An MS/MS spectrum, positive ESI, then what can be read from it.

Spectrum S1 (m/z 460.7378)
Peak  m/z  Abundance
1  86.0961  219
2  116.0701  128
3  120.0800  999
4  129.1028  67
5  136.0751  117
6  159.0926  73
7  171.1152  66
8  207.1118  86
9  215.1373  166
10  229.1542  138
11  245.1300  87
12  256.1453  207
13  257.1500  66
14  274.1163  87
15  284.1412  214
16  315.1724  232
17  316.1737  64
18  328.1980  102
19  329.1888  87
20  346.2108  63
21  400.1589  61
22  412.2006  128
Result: Small ions: 120.0800 C8H10N+, 116.0701 C5H10NO2+, 86.0961 C5H12N+. Observed at 198 s.

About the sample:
Species: Homo sapiens
MS platform: maXis
Preparation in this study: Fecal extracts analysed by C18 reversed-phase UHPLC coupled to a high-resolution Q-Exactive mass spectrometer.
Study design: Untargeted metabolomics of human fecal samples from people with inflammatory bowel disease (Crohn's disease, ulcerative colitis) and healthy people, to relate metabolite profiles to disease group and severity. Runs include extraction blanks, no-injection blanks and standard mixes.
Clinical group: Crohn's disease
Material: feces
Project: IBD Severity Part 2 Human Samples
